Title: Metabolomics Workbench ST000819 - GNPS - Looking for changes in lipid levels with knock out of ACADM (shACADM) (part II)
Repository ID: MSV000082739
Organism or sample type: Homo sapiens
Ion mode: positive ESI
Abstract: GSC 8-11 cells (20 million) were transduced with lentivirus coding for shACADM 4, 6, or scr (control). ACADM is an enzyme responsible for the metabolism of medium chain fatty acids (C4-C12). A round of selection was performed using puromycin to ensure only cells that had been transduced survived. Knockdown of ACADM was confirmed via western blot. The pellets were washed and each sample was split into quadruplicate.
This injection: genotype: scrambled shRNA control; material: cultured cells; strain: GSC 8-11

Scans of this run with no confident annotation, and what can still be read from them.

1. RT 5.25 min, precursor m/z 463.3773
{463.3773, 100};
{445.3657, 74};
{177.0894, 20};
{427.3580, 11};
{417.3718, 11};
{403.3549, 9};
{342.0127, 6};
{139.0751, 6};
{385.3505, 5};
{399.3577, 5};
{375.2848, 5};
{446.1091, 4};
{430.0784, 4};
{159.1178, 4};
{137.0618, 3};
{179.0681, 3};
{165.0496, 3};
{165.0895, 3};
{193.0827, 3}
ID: C29H51O4+; most likely C29H50O4 as [M+H]+. No structure assigned.
Annotated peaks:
  463.3773 C29H51O4+ precursor
  445.3657 C29H49O3+ (loss of H2O)
  427.3580 C29H47O2+ (loss of 2 H2O)
  417.3718 C28H49O2+ (loss of CH2O2)
  403.3549 C27H47O2+ (loss of C2H4O2)
  177.0894 C11H13O2+
  159.1178 C12H15+
  139.0751 C8H11O2+
Chance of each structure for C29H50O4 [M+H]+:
  0.12 CC1=C(C)C(=O)C2(CCC(C)(O)CCCC(C)CCCC(C)CCCC(C)C)OC2(C)C1=O
  0.11 Alpha-Tocospiro A, CC(=O)C1(O)C(C)=C(C)C(=O)C12CCC(C)(CCCC(C)CCCC(C)CCCC(C)C)O2
  0.11 CC1=C(CCC(C)(O)CCCC(C)CCCC(C)CCCC(C)C)C(=O)C2(C)OC2(C)C1=O
  0.05 CC(=O)C12OC(C)(CCCC(C)CCCC(C)CCCC(C)C)CCC1(O)C(=O)C(C)=C2C
  0.03 CC1=C2CCC(C)(CCCC(C)CCCC(C)CCCC(C)C)OC23OC3(C)C(C)(O)C1=O
  0.58 none of these

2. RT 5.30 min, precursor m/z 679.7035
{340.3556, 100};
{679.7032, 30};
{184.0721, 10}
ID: Best ion formula, uncertain: C44H91N2O2+.
Annotated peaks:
  679.7032 C44H91N2O2+ precursor
  340.3556 C22H46NO+

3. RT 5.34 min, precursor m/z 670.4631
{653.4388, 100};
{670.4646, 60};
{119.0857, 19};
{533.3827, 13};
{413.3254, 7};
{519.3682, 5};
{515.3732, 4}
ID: C40H64NO7+; most likely C40H60O7 as [M+NH4]+. No structure assigned.
Annotated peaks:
  670.4646 C40H64NO7+ precursor
  653.4388 C40H61O7+ (loss of NH3)
  533.3827 C32H53O6+ (loss of C8H11NO)
  519.3682 C31H51O6+ (loss of C9H13NO)
  413.3254 C24H45O5+
  119.0857 C9H11+
Chance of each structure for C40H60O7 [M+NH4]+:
  0.30 CCCCCCCCCCCCCCCCCC(=O)OCC(O)C1OC(c2ccc(C)cc2)OC2COC(c3ccc(C)cc3)OC21
  0.03 CCCCCCCCCCCCCCCCCC(=O)OCC(O)C1OC(c2ccc(C)c(C)c2)OC2COC(c3ccccc3)OC21 (in silico)
  0.03 CCCCCCCCCCCCCCCC(=O)OCC(O)C1OC(c2ccc(CC)cc2)OC2COC(c3ccc(CC)cc3)OC21 (in silico)
  0.64 none of these

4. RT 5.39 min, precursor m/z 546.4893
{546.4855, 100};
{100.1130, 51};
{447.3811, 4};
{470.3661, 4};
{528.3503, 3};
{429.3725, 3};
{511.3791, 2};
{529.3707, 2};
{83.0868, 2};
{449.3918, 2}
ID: Best ion formula, uncertain: C35H64NO3+.
Annotated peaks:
  546.4855 C35H64NO3+ precursor
  447.3811 C29H51O3+ (loss of C6H13N)
  429.3725 C29H49O2+ (loss of C6H15NO)
  100.1130 C6H14N+

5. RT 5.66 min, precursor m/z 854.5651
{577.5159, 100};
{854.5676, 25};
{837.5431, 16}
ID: A weak lead: PI 34:1, C43H81O13P, [M+NH4]+.
Annotated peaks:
  854.5676 C43H85NO13P+ precursor
  837.5431 C43H82O13P+ (loss of NH3)
  577.5159 C37H69O4+

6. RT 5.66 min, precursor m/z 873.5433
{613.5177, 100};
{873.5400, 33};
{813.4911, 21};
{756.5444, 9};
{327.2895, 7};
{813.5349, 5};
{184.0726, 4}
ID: Probably PI 37:4, C46H81O13P, as [M+H]+.
Annotated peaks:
  873.5400 C46H82O13P+ precursor
  813.4911 C43H74O12P+ (loss of C3H8O)
  613.5177 C40H69O4+
  327.2895 C20H39O3+

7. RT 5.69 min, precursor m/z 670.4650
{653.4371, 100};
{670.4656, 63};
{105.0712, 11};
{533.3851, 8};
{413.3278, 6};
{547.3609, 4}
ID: [M+NH4]+ of C40H60O7; a weak lead is CCCCCCCCCCCCCCCCCC(=O)OCC(O)C1OC(c2ccc(C)cc2)OC2COC(c3ccc(C)cc3)OC21 or something close to it.
Annotated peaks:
  670.4656 C40H64NO7+ precursor
  653.4371 C40H61O7+ (loss of NH3)
  547.3609 C32H51O7+ (loss of C8H13N)
  533.3851 C32H53O6+ (loss of C8H11NO)
  413.3278 C24H45O5+
Chance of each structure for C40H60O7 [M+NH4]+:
  0.59 CCCCCCCCCCCCCCCCCC(=O)OCC(O)C1OC(c2ccc(C)cc2)OC2COC(c3ccc(C)cc3)OC21
  0.41 none of these

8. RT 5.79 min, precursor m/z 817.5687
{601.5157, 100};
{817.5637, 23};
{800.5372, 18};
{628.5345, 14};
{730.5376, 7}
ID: Best ion formula, uncertain: C46H83NaO8P+. This ion alone may not settle the call.
